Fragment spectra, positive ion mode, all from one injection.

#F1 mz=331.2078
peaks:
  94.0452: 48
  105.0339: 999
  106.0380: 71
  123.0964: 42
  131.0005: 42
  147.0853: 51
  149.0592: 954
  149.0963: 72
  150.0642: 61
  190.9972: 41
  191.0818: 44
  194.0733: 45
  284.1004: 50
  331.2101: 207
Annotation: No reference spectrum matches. No confident formula. Low-mass fragments fit 149.0963 C10H13O+. RT = 236 s

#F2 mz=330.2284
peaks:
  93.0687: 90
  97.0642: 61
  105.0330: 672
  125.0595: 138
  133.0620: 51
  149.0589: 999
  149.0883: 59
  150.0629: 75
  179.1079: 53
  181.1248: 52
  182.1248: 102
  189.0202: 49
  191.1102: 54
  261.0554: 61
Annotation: Tentative composition C17H32NO5+. A better scan would help confirm this. RT = 273 s.
Annotated peaks: m/z 93.0687 C7H9+; m/z 97.0642 C6H9O+; m/z 105.0330 C7H5O+; m/z 125.0595 C7H9O2+; m/z 149.0589 C9H9O2+

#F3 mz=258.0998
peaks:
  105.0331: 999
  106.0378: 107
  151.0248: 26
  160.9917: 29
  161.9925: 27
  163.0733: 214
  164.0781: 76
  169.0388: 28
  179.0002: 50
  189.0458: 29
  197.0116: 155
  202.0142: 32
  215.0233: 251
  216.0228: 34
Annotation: Reads as calcium adduct ion (CaC10H20NO4+). RT = 285 s

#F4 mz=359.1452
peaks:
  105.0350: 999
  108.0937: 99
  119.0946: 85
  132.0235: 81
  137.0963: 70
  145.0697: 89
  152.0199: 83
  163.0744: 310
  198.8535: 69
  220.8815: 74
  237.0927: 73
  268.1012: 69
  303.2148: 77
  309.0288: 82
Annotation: Tentative composition C18H24NaO6+. A better scan would help confirm this. Some main peaks are unassigned, so the spectrum may be mixed. RT = 356 s

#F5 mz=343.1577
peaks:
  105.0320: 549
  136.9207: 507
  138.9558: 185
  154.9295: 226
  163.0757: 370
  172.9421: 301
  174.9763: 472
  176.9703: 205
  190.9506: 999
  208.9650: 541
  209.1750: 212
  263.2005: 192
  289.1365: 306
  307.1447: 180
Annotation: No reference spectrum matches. No confident formula. Losses from the precursor: SO3 to 263.2005. RT = 378 s

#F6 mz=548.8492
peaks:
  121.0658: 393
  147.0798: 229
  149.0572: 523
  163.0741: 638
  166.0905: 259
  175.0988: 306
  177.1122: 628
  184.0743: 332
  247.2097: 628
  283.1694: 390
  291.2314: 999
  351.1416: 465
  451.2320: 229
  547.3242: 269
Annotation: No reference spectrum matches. No confident formula. RT = 432 s

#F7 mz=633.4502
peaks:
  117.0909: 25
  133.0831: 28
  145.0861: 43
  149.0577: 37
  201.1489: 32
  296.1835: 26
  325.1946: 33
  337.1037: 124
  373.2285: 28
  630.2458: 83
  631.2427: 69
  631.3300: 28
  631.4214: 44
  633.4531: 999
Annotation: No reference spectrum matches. No confident formula. Low-mass fragments fit 145.0861 C7H13O3+, 117.0909 C6H13O2+. RT = 477 s

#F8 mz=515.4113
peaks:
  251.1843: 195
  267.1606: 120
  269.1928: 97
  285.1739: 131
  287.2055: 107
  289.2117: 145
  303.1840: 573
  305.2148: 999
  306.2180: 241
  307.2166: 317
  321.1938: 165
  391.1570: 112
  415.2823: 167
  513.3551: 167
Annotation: Tentative composition C30H59O4S+. RT = 490 s

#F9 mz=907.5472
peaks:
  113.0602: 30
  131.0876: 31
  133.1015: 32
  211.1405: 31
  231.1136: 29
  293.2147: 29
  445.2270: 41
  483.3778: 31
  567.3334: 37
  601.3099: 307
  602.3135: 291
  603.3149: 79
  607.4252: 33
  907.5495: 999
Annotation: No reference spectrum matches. No confident formula. Low-mass fragments fit 133.1015 C10H13+, 113.0602 C6H9O2+. RT = 519 s

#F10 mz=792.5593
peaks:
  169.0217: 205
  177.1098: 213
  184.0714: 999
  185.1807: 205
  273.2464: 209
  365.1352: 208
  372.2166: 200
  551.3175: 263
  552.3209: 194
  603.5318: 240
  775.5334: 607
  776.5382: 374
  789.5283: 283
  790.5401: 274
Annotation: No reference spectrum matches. No confident formula. Losses from the precursor: NH3 to 775.5334. RT = 529 s

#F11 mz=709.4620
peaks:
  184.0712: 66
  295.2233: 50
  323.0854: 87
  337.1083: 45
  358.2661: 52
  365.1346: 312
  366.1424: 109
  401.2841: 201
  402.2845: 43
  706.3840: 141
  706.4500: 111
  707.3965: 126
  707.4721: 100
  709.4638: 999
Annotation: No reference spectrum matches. No confident formula. RT = 533 s

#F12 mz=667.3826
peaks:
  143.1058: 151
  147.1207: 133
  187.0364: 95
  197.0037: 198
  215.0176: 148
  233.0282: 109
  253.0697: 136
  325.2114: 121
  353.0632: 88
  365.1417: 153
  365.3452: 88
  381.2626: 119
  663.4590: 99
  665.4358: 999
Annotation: Tentative composition C37H56NaO9+. A better scan would help confirm this. RT = 560 s

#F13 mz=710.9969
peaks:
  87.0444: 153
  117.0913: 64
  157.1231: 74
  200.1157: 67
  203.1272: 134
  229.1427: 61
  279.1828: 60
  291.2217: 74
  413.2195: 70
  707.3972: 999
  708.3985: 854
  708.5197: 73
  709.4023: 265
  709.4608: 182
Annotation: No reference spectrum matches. No confident formula. Low-mass fragments fit 117.0913 C6H13O2+, 87.0444 C4H7O2+. RT = 574 s

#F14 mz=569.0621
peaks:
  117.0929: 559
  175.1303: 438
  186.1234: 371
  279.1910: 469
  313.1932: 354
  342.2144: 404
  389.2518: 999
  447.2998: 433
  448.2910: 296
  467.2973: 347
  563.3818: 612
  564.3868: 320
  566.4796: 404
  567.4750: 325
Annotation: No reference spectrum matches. No confident formula. RT = 622 s

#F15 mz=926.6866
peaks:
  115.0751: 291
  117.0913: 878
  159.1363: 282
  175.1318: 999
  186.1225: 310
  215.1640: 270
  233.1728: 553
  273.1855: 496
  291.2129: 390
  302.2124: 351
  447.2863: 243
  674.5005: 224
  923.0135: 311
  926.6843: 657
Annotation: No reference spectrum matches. No confident formula. Low-mass fragments fit 117.0913 C6H13O2+, 115.0751 C6H11O2+. RT = 679 s

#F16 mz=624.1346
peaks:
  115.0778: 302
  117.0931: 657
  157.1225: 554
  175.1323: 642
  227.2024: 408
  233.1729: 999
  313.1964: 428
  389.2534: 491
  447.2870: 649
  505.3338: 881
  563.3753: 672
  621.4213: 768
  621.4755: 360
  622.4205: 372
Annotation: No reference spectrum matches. No confident formula. Low-mass fragments fit 157.1225 C9H17O2+. RT = 681 s

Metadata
Sample origin: Homo sapiens
Acquired on: maXis
Study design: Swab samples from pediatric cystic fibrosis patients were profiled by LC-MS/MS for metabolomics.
Clinical group: pediatric cystic fibrosis
Method: maXis LC-MS/MS
Dataset: Pediatric CF samples
Keywords: Cystic fibrosis, pediatric
Repository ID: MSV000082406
